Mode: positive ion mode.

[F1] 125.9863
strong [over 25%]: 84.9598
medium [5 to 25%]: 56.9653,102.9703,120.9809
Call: Likely calcium adduct ion: CaC3H4NO2+. Confidence 0.65. tR 3.1 min.

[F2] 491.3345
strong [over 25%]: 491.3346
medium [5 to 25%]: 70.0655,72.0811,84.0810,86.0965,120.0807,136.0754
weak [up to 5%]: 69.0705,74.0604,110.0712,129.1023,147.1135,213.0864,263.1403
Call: Low-mass fragments fit 120.0807 C8H10N+, 110.0712 C5H8N3+, 86.0965 C5H12N+, 84.0810 C5H10N+, 74.0604 C3H8NO+, 72.0811 C4H10N+, 70.0655 C4H8N+, 69.0705 C5H9+. Commonly read as 120.0807 (phenylalanine immonium), 86.0965 (leucine or isoleucine immonium), 84.0810 (lysine or pipecolate immonium), though other structures fit. Ranked ion formulas (unconfirmed): C25H43N6O4+, score 0.11. tR 3.1 min.

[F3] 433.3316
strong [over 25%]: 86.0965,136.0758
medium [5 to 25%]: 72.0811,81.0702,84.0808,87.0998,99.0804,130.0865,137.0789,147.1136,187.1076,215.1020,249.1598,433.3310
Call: Low-mass fragments fit 130.0865 C6H12NO2+, 86.0965 C5H12N+, 84.0808 C5H10N+, 81.0702 C6H9+, 72.0811 C4H10N+. Commonly read as 86.0965 (leucine or isoleucine immonium), though other structures fit. tR 3.1 min.

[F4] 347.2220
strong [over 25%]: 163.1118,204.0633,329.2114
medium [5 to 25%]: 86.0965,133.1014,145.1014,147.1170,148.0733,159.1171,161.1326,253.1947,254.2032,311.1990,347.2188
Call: Losses from the precursor: H2O to 329.2114. Low-mass fragments fit 161.1326 C12H17+, 159.1171 C12H15+, 147.1170 C11H15+, 145.1014 C11H13+, 133.1014 C10H13+, 86.0965 C5H12N+. tR 3.1 min.

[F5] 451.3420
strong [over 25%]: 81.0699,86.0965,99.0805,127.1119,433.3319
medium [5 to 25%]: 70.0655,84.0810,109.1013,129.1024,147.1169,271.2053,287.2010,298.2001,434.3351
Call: Losses from the precursor: H2O to 433.3319. Ranked ion formulas (unconfirmed): C28H43N4O+, score 0.60. If right, neutral C28H42N4O, [M+H]+. If C28H43N4O+: assigned ions: 433.3319 C28H41N4+, 271.2053 C19H27O+, 147.1169 C11H15+, 129.1024 C6H13N2O+, 127.1119 C8H15O+, 109.1013 C8H13+, 99.0805 C6H11O+, 86.0965 C5H12N+, 84.0810 C5H10N+, 81.0699 C6H9+, 70.0655 C4H8N+. tR 3.1 min.

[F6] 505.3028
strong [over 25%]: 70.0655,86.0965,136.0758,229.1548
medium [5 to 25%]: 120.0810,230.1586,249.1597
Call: [M+H]+ of C26H40N4O6; a weak lead is CCC(C)C(NC(=O)C1CCCN1C(=O)C(NC(=O)C(N)Cc1ccc(O)cc1)C(C)CC)C(=O)O or something close to it. Confidence 0.53. tR 3.1 min.
Peaks:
- 70.0655 C4H8N+
- 86.0965 C5H12N+
- 120.0810 C8H10N+
- 136.0758 C8H10NO+
- 229.1548 C11H21N2O3+
- 249.1597 C14H21N2O2+

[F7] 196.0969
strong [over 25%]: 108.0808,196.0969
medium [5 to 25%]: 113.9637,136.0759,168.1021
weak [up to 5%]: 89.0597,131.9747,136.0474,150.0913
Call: C10H14NO3+; most likely C10H13NO3 as [M+H]+. No structure assigned. Confidence 0.85. tR 3.1 min.
Peaks:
- 89.0597 C4H9O2+
- 108.0808 C7H10N+
- 136.0759 C8H10NO+
- 150.0913 C9H12NO+
- 168.1021 C9H14NO2+
- 196.0969 C10H14NO3+ precursor
Candidates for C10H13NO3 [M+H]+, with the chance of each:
- 3-(5-formyl-2,4-dimethyl-1H-pyrrol-3-yl)propanoic acid, Cc1[nH]c(C=O)c(C)c1CCC(=O)O, p=50%
- methyl 3-(2-formyl-4-methyl-1H-pyrrol-3-yl)propanoate, COC(=O)CCc1c(C)c[nH]c1C=O, p=7%
- 3-(4-ethyl-5-formyl-1H-pyrrol-3-yl)propanoic acid, CCc1c(CCC(=O)O)c[nH]c1C=O, p=6%
- other, p=37%

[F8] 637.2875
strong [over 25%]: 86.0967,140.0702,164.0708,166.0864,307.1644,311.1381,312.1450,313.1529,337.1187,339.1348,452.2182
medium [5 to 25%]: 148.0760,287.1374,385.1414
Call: Tentative composition C33H41N4O9+. Confidence 0.74. tR 3.1 min.
Peaks:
- 86.0967 C5H12N+
- 140.0702 C7H10NO2+
- 148.0760 C9H10NO+
- 164.0708 C9H10NO2+
- 166.0864 C9H12NO2+
- 287.1374 C13H21NO6+•
- 307.1644 C16H23N2O4+
- 311.1381 C18H19N2O3+
- 312.1450 C15H22NO6+
- 313.1529 C15H23NO6+•
- 337.1187 C19H17N2O4+
- 339.1348 C19H19N2O4+
- 385.1414 C20H21N2O6+
- 452.2182 C25H30N3O5+

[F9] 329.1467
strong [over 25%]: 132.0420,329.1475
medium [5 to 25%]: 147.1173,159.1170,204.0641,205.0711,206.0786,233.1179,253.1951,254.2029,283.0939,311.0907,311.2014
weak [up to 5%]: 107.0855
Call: Tentative composition C16H22N2NaO4+. This ion alone may not settle the call. Confidence 0.81. tR 3.1 min.
Peaks:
- 107.0855 C8H11+
- 132.0420 C6H7NNaO+
- 147.1173 C11H15+
- 159.1170 C12H15+
- 204.0641 C9H11NNaO3+
- 205.0711 C9H12NNaO3+•
- 206.0786 C9H13NNaO3+
- 233.1179 C14H17O3+
- 283.0939 C15H16NaO4+
- 329.1475 C16H22N2NaO4+ precursor

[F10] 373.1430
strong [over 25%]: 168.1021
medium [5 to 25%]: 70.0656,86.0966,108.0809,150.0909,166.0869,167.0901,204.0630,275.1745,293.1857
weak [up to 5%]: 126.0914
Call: Losses from the precursor: SO3 to 293.1857. Low-mass fragments fit 108.0809 C7H10N+, 86.0966 C5H12N+, 70.0656 C4H8N+. Commonly read as 86.0966 (leucine or isoleucine immonium), though other structures fit. Ranked ion formulas (unconfirmed): C16H25N2O6S+, score 0.32. tR 3.1 min.

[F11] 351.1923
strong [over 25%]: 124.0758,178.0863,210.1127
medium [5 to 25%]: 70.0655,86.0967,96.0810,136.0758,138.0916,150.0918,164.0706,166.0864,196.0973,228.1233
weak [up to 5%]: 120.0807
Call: Tentative composition C21H28NaO3+. This ion alone may not settle the call. Some main peaks are unassigned, so the spectrum may be mixed. tR 3.2 min.

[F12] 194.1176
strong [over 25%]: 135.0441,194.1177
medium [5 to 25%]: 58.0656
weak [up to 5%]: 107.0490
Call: Tentatively (4-carboxyphenyl)methyl-trimethylazanium, C[N+](C)(C)Cc1ccc(C(=O)O)cc1 (C11H16NO2, [M]+). Confidence 0.58. tR 3.2 min.
Peaks:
- 58.0656 C3H8N+
- 107.0490 C7H7O+
- 135.0441 C8H7O2+
- 194.1177 C11H16NO2+ precursor
Candidates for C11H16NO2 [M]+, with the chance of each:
- (4-carboxyphenyl)methyl-trimethylazanium, C[N+](C)(C)Cc1ccc(C(=O)O)cc1, p=58%
- (3-carboxyphenyl)methyl-trimethylazanium, C[N+](C)(C)Cc1cccc(C(=O)O)c1, p=6%
- other, p=36%

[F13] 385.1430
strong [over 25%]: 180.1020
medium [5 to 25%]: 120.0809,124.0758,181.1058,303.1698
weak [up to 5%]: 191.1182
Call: Ranked ion formulas (unconfirmed): C17H25N2O6S+, score 0.55. If right, neutral C17H24N2O6S, [M+H]+. If C17H25N2O6S+: assigned ions: 303.1698 C17H23N2O3+, 191.1182 C11H15N2O+, 180.1020 C10H14NO2+, 124.0758 C7H10NO+, 120.0809 C8H10N+. tR 3.2 min.

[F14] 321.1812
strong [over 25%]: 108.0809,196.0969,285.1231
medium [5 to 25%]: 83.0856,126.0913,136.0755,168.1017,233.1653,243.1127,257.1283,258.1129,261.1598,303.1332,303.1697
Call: Tentative composition C17H25N2O4+. Confidence 0.81. tR 3.2 min.
Peaks:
- 83.0856 C6H11+
- 108.0809 C7H10N+
- 126.0913 C7H12NO+
- 136.0755 C8H10NO+
- 168.1017 C9H14NO2+
- 196.0969 C10H14NO3+
- 233.1653 C14H21N2O+
- 243.1127 C14H15N2O2+
- 257.1283 C15H17N2O2+
- 258.1129 C15H16NO3+
- 261.1598 C15H21N2O2+
- 303.1697 C17H23N2O3+

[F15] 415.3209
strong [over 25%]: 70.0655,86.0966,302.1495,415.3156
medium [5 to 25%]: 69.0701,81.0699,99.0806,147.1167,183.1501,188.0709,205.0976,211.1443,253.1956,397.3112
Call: Low-mass fragments fit 147.1167 C11H15+, 99.0806 C6H11O+, 86.0966 C5H12N+, 81.0699 C6H9+, 70.0655 C4H8N+, 69.0701 C5H9+. Commonly read as 86.0966 (leucine or isoleucine immonium), 70.0655 (proline immonium), though other structures fit. tR 3.2 min.

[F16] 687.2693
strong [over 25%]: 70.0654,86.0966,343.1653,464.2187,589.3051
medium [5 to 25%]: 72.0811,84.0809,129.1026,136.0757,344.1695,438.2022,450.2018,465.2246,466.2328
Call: Low-mass fragments fit 129.1026 C6H13N2O+, 86.0966 C5H12N+, 84.0809 C5H10N+, 72.0811 C4H10N+, 70.0654 C4H8N+. Commonly read as 86.0966 (leucine or isoleucine immonium), 70.0654 (proline immonium), though other structures fit. tR 3.2 min.

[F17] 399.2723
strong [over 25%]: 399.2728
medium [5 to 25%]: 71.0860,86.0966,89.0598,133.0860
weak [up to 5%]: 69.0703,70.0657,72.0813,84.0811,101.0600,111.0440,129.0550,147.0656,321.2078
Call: Low-mass fragments fit 129.0550 C6H9O3+, 101.0600 C5H9O2+, 89.0598 C4H9O2+, 86.0966 C5H12N+, 84.0811 C5H10N+, 72.0813 C4H10N+, 71.0860 C5H11+, 70.0657 C4H8N+, 69.0703 C5H9+. Commonly read as 89.0598 (polyethylene glycol unit), 86.0966 (leucine or isoleucine immonium), 84.0811 (lysine or pipecolate immonium), though other structures fit. tR 3.2 min.

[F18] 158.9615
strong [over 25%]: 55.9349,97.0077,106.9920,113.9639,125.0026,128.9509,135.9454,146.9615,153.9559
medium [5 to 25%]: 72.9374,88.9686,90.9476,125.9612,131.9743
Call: Likely inorganic or metal-containing ion. Confidence 0.80. tR 3.2 min.

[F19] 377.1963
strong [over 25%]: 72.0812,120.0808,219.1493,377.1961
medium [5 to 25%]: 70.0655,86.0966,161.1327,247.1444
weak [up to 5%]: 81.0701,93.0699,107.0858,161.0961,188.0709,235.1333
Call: Low-mass fragments fit 161.1327 C12H17+, 120.0808 C8H10N+, 86.0966 C5H12N+, 72.0812 C4H10N+, 70.0655 C4H8N+. Commonly read as 120.0808 (phenylalanine immonium), 70.0655 (proline immonium), though other structures fit. tR 3.2 min.

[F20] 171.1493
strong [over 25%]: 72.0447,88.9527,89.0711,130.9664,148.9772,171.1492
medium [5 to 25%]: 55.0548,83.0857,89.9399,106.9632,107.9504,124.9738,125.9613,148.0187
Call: C9H19N2O+; most likely C9H18N2O as [M+H]+. No structure assigned. Some main peaks are unassigned, so the spectrum may be mixed. tR 3.2 min.

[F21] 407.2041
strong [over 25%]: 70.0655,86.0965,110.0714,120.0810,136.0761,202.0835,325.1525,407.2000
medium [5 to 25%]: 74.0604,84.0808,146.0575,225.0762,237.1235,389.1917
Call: Low-mass fragments fit 136.0761 C8H10NO+, 120.0810 C8H10N+, 110.0714 C5H8N3+, 86.0965 C5H12N+, 84.0808 C5H10N+, 74.0604 C3H8NO+, 70.0655 C4H8N+. Commonly read as 136.0761 (tyrosine immonium), 120.0810 (phenylalanine immonium), 110.0714 (histidine immonium), though other structures fit. Ranked ion formulas (unconfirmed): C18H27N6O5+, score 0.31. tR 3.2 min.

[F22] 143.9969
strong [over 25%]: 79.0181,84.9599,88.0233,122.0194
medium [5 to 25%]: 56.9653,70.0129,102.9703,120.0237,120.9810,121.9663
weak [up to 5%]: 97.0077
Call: Likely inorganic or metal-containing ion. This scan alone may not settle the call. Confidence 0.78. tR 3.2 min.

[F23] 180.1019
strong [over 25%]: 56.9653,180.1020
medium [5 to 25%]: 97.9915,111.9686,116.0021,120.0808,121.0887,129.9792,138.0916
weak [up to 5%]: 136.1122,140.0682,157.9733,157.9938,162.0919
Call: Ion formula C10H14NO2+; adduct and structure open. tR 3.3 min.

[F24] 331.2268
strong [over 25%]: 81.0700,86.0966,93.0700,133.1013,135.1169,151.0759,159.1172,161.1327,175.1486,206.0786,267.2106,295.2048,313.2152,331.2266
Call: Losses from the precursor: H2O to 313.2152, 2 H2O to 295.2048, CH2O2 + H2O to 267.2106. Low-mass fragments fit 161.1327 C12H17+, 159.1172 C12H15+, 135.1169 C10H15+, 133.1013 C10H13+, 93.0700 C7H9+, 86.0966 C5H12N+, 81.0700 C6H9+. Commonly read as 86.0966 (leucine or isoleucine immonium), though other structures fit. tR 3.3 min.

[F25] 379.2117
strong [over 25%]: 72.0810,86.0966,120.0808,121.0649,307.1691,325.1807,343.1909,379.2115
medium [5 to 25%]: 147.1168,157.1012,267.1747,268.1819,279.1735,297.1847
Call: Losses from the precursor: 2 H2O to 343.1909, 3 H2O to 325.1807. Low-mass fragments fit 157.1012 C12H13+, 147.1168 C11H15+, 121.0649 C8H9O+, 120.0808 C8H10N+, 86.0966 C5H12N+, 72.0810 C4H10N+. Commonly read as 120.0808 (phenylalanine immonium), 86.0966 (leucine or isoleucine immonium), though other structures fit. tR 3.3 min.

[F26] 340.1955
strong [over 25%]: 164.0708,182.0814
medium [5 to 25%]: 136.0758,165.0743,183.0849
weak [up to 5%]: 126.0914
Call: Low-mass fragments fit 136.0758 C8H10NO+. Ranked ion formulas (unconfirmed): C18H30NO3S+, score 0.17; C14H30NO8+, score 0.15. tR 3.3 min.

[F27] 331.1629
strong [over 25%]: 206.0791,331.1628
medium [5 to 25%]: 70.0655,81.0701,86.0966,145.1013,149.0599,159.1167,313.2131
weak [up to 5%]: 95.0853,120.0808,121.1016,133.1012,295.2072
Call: Low-mass fragments fit 159.1167 C12H15+, 145.1013 C11H13+, 133.1012 C10H13+, 121.1016 C9H13+, 120.0808 C8H10N+, 95.0853 C7H11+, 86.0966 C5H12N+, 81.0701 C6H9+, 70.0655 C4H8N+. Commonly read as 120.0808 (phenylalanine immonium), 86.0966 (leucine or isoleucine immonium), 70.0655 (proline immonium), though other structures fit. tR 3.3 min.

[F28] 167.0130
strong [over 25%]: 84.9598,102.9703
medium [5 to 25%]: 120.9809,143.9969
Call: Likely inorganic or metal-containing ion. Confidence 0.80. tR 3.3 min.

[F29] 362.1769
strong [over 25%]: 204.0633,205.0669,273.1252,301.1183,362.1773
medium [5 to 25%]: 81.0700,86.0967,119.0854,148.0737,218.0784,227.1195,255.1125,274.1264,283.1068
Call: Low-mass fragments fit 119.0854 C9H11+, 86.0967 C5H12N+, 81.0700 C6H9+. Commonly read as 86.0967 (leucine or isoleucine immonium), though other structures fit. tR 3.3 min.
